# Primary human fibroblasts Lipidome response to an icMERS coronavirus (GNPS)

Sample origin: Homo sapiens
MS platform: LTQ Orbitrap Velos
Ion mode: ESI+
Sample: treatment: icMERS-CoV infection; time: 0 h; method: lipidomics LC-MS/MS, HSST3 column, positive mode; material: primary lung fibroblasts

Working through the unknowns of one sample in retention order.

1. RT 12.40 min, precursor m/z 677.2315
m/z 93.1260=3; 106.1317=3; 140.1428=100 (C9H18N+); 213.7854=3; 247.1284=3; 284.2583=3; 289.0266=3; 335.0162=3; 347.8839=3; 361.0100=3; 377.7403=3; 453.7435=3; 474.3905=23; 538.3708=11; 556.4680=4; 564.3845=4; 572.4599=7; 592.2726=8; 630.7339=3; 645.4798=19; 669.1945=3.
-> Ion formula probably C35H37N2O12+. This ion alone may not settle the call. (p = 0.90)

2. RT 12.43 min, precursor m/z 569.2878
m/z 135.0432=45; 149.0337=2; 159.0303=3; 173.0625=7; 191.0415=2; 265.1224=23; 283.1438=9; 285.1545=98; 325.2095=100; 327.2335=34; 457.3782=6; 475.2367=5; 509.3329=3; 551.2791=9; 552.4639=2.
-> Ion formula probably C36H41O6+. A better scan would help confirm this. Some main peaks are unassigned, so the spectrum may be mixed.

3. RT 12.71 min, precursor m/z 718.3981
m/z 101.0596=66 (C5H9O2+); 111.0439=40 (C6H7O2+); 115.0751=100 (C6H11O2+); 129.0543=39 (C6H9O3+); 147.0649=7 (C6H11O4+); 169.0856=8 (C9H13O3+); 183.1012=95 (C10H15O3+); 187.0960=53 (C9H15O4+); 201.1117=84 (C10H17O4+); 241.1429=75 (C13H21O4+); 255.1585=92 (C14H23O4+); 259.1532=2; 301.1640=70 (C15H25O6+); 315.1795=22 (C16H27O6+); 387.2006=20 (C19H31O8+); 401.2162=7 (C20H33O8+); 441.2469=12 (C23H37O8+); 501.2685=5 (C25H41O10+).
-> Ion formula probably C35H60NO14+. (p = 0.57).
Chance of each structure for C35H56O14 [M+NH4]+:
  O=C1CCCCOC(=O)CCCCC(=O)OCCCCOC(=O)CCCCC(=O)OCCCCOC(=O)CCCCC(=O)OCCCCO1 (in silico): 0.09
  CCC1CC(=O)OC(CC)CC(=O)OC(CC)CC(=O)OC(CC)CC(=O)OC(CC)CC(=O)OC(CC)CC(=O)OC(CC)CC(=O)O1: 0.05
  other: 0.86

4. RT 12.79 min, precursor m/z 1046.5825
m/z 101.0595=8 (C5H9O2+); 111.0437=32 (C6H7O2+); 129.0542=38 (C6H9O3+); 147.0647=5 (C6H11O4+); 183.1009=38 (C10H15O3+); 201.1115=100 (C10H17O4+); 221.0802=3; 255.1579=20 (C14H23O4+); 293.1386=4; 311.1476=8 (C16H23O6+); 329.1587=14 (C16H25O7+); 383.2050=7 (C20H31O7+); 401.2153=29 (C20H33O8+); 529.2655=2; 601.3190=3.
-> C52H88NO20+; most likely C52H84O20 as [M+NH4]+. No structure assigned. (p = 0.75)

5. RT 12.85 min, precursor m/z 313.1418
m/z 91.0540=98 (C7H7+); 95.0853=18 (C7H11+); 97.1009=9 (C7H13+); 109.1008=20 (C8H13+); 111.0440=18 (C6H7O2+); 114.0908=26; 121.0642=9 (C8H9O+); 123.0795=11 (C8H11O+); 123.1166=12 (C9H15+); 129.0546=22 (C6H9O3+); 131.1166=10; 135.1159=12 (C10H15+); 145.1008=20 (C11H13+); 149.0227=100 (C8H5O3+); 149.0590=72 (C9H9O2+); 149.0956=40 (C10H13O+); 181.0827=30; 183.0623=16; 183.1021=10 (C10H15O3+); 241.1203=11 (C16H17O2+); 253.1939=13; 271.1654=9.
-> [M+H]+ of C19H20O4; a weak lead is Benzyl butyl phthalate, CCCCOC(=O)c1ccccc1C(=O)OCc1ccccc1 or something close to it. Likely class: Benzene and substituted derivatives. (p = 0.63).
Chance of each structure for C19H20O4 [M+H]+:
  Benzyl butyl phthalate, CCCCOC(=O)c1ccccc1C(=O)OCc1ccccc1: 0.41
  other: 0.59

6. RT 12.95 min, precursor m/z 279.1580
m/z 95.0853=11 (C7H11+); 97.0646=4 (C6H9O+); 107.0852=5 (C8H11+); 109.0645=3; 109.1008=11 (C8H13+); 111.0802=3; 119.0852=4 (C9H11+); 121.1007=11 (C9H13+); 123.0799=3; 123.1162=4 (C9H15+); 133.1006=3; 135.0799=3; 135.1164=7 (C10H15+); 137.0955=9 (C9H13O+); 139.1113=3; 147.1165=3; 149.0228=100 (C8H5O3+); 149.1322=4 (C11H17+); 175.1475=3; 201.0454=4; 219.0552=3; 261.2205=5.
-> C16H23O4+; most likely C16H22O4 as [M+H]+. No structure assigned. Likely class: Benzene and substituted derivatives. (p = 1.00).
Chance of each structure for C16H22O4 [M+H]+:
  Dibutyl phthalate, CCCCOC(=O)c1ccccc1C(=O)OCCCC: 0.28
  Diisobutyl phthalate, CC(C)COC(=O)c1ccccc1C(=O)OCC(C)C: 0.14
  MEHP, CCCCC(CC)COC(=O)c1ccccc1C(=O)O: 0.06
  di-sec-butyl phthalate, CCC(C)OC(=O)c1ccccc1C(=O)OC(C)CC: 0.04
  Octyl hydrogen phthalate, CCCCCCCCOC(=O)c1ccccc1C(=O)O: 0.04
  other: 0.44

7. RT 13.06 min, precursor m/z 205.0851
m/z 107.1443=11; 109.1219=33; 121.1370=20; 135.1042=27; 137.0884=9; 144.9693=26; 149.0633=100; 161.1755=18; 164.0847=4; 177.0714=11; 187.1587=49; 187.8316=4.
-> Ion formula C12H13O3+; adduct and structure open. A better scan would help confirm this. Some main peaks are unassigned, so the spectrum may be mixed.

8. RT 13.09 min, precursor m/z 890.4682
m/z 101.0594=96 (C5H9O2+); 111.0437=92 (C6H7O2+); 115.0750=23 (C6H11O2+); 123.0800=2; 129.0541=42 (C6H9O3+); 141.0902=3; 147.0646=2; 169.0853=47 (C9H13O3+); 183.1008=43 (C10H15O3+); 187.0957=100 (C9H15O4+); 201.1113=19 (C10H17O4+); 227.1269=25 (C12H19O4+); 241.1425=95 (C13H21O4+); 245.1377=2; 255.1580=12 (C14H23O4+); 287.1478=38 (C14H23O6+); 301.1634=20 (C15H25O6+); 373.1842=15 (C18H29O8+); 387.1998=4 (C19H31O8+); 427.2305=6 (C22H35O8+); 441.2487=2.
-> Ion formula probably C43H72NO18+. (p = 0.58)

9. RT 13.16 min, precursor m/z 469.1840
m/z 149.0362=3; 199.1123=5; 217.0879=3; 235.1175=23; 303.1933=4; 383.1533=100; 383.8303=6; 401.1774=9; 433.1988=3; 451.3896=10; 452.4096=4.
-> Ion formula probably C26H29O8+. A better scan would help confirm this. Some main peaks are unassigned, so the spectrum may be mixed.

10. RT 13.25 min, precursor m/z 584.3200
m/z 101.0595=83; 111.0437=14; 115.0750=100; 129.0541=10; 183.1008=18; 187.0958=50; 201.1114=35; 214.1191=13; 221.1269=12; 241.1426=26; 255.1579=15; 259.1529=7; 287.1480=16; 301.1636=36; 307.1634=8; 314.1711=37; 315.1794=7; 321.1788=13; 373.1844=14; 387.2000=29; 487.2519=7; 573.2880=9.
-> Tentative formulas, best first: C33H46NO8+, score 0.51. Under C33H46NO8+: fragment formulas: 387.2000 C19H31O8+, 373.1844 C18H29O8+, 315.1794 C16H27O6+, 301.1636 C15H25O6+, 287.1480 C14H23O6+, 259.1529 C13H23O5+, 255.1579 C14H23O4+, 241.1426 C13H21O4+, 201.1114 C10H17O4+, 187.0958 C9H15O4+, 183.1008 C10H15O3+, 129.0541 C6H9O3+, 115.0750 C6H11O2+, 111.0437 C6H7O2+, 101.0595 C5H9O2+. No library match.

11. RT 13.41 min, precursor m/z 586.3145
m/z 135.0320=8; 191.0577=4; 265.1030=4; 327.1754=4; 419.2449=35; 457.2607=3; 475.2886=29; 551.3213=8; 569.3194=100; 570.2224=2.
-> Ion formula C36H44NO6+; adduct and structure open. A better scan would help confirm this. Some main peaks are unassigned, so the spectrum may be mixed.

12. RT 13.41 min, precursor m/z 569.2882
m/z 107.0489=7 (C7H7O+); 133.0644=10 (C9H9O+); 135.0800=100 (C9H11O+); 173.0955=12 (C12H13O+); 191.1060=3; 285.1475=24 (C18H21O3+); 325.1789=23 (C21H25O3+).
-> [M+H]+ of C36H40O6; a weak lead is CC(C)(c1ccc(O)cc1)c1ccc(OCC(O)COc2ccc(C(C)(C)c3ccc(OCC4CO4)cc3)cc2)cc1 or something close to it. Likely class: Benzene and substituted derivatives. (p = 0.51).
Chance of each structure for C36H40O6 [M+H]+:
  CC1(C)c2ccc(cc2)OCC(O)COc2ccc(cc2)C(C)(C)c2ccc(cc2)OCC(O)COc2ccc1cc2: 0.30
  CC(C)(c1ccc(O)cc1)c1ccc(OCC(O)COc2ccc(C(C)(C)c3ccc(OCC4CO4)cc3)cc2)cc1: 0.25
  other: 0.45

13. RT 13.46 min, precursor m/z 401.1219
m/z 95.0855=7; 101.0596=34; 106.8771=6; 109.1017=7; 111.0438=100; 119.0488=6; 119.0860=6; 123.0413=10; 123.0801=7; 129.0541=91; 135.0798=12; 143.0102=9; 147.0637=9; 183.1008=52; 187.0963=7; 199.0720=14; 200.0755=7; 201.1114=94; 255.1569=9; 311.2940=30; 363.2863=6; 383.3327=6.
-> Fragments with one fitting formula: 119.0860 C9H11+, 111.0438 C6H7O2+, 109.1017 C8H13+, 101.0596 C5H9O2+, 95.0855 C7H11+. No confident formula. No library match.

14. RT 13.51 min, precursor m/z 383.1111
m/z 149.0229=100 (C8H5O3+); 167.0334=2; 217.0853=5 (C13H13O3+); 235.0958=91 (C13H15O4+); 269.0437=10 (C15H9O5+); 297.0385=76 (C16H9O6+); 383.1111=20 (precursor).
-> Ion formula probably C21H19O7+. (p = 0.64)

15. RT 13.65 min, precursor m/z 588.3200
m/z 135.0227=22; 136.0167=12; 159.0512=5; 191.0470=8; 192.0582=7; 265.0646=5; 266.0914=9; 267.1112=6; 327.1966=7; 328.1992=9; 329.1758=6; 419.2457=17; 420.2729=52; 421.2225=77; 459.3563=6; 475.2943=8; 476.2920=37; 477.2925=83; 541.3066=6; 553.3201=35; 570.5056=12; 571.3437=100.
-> Ion formula probably C36H44NO6+. What was isolated is the M+2 isotope of that ion.

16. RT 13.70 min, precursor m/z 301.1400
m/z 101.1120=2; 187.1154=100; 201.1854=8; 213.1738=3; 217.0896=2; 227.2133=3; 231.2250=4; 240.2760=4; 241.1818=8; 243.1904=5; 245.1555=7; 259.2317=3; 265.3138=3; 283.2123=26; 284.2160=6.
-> Ion formula C16H22NaO4+; adduct and structure open. A better scan would help confirm this. Some main peaks are unassigned, so the spectrum may be mixed.

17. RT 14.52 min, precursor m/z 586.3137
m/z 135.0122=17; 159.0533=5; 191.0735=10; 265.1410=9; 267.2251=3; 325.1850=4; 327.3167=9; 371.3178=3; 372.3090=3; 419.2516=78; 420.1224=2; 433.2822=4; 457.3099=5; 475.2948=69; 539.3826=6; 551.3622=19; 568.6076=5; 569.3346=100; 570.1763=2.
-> Ion formula C36H44NO6+; adduct and structure open. A better scan would help confirm this. Some main peaks are unassigned, so the spectrum may be mixed.

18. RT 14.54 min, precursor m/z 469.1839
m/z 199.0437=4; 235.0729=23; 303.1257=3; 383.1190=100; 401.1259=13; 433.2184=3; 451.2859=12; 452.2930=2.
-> Ion formula probably C26H29O8+. A better scan would help confirm this. Some main peaks are unassigned, so the spectrum may be mixed.

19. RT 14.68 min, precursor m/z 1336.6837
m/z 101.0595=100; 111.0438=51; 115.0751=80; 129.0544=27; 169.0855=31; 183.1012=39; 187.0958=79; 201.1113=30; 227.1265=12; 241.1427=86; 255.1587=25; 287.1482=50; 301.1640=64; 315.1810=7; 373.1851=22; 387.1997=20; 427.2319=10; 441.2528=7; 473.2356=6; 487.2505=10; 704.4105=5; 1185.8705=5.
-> Fragments with one fitting formula: 129.0544 C6H9O3+, 101.0595 C5H9O2+. No confident formula. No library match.

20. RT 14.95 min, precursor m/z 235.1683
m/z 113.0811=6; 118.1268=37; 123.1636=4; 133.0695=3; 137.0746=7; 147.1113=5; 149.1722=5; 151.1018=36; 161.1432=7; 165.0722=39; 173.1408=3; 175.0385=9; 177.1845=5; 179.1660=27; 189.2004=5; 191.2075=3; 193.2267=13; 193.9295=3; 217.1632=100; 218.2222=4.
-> Ion formula C15H23O2+; adduct and structure open. A better scan would help confirm this. Some main peaks are unassigned, so the spectrum may be mixed.

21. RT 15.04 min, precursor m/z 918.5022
m/z 101.0594=39 (C5H9O2+); 111.0437=34 (C6H7O2+); 115.0750=86 (C6H11O2+); 129.0541=35 (C6H9O3+); 147.0649=7 (C6H11O4+); 169.0852=5 (C9H13O3+); 183.1008=80 (C10H15O3+); 187.0957=42 (C9H15O4+); 201.1113=87 (C10H17O4+); 227.1992=2; 241.1425=53 (C13H21O4+); 255.1580=100 (C14H23O4+); 259.1533=3; 301.1635=37 (C15H25O6+); 315.1789=22 (C16H27O6+); 387.2001=19 (C19H31O8+); 401.2149=10 (C20H33O8+); 441.2460=11 (C23H37O8+); 455.2613=4 (C24H39O8+); 501.2688=6 (C25H41O10+); 833.2034=4.
-> Ion formula probably C45H76NO18+. (p = 0.61).
Chance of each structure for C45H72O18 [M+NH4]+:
  CCC1CC(=O)OC(CC)CC(=O)OC(CC)CC(=O)OC(CC)CC(=O)OC(CC)CC(=O)OC(CC)CC(=O)OC(CC)CC(=O)OC(CC)CC(=O)OC(CC)CC(=O)O1: 0.26
  other: 0.74

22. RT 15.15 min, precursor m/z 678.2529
m/z 103.0387=100 (C4H7O3+); 104.0421=5; 121.0644=7 (C8H9O+); 133.0854=6 (C6H13O3+); 147.0647=9 (C6H11O4+); 147.0800=4 (C10H11O+); 149.0229=3; 165.0906=8 (C10H13O2+); 191.0913=2; 193.0490=2; 209.1165=3; 233.1893=15 (C16H25O+); 234.1922=4; 235.1168=5 (C10H19O6+); 277.2153=20 (C18H29O2+); 278.2186=7; 662.2293=6.
-> Ion formula probably C36H40NO12+. This ion alone may not settle the call. (p = 0.62)
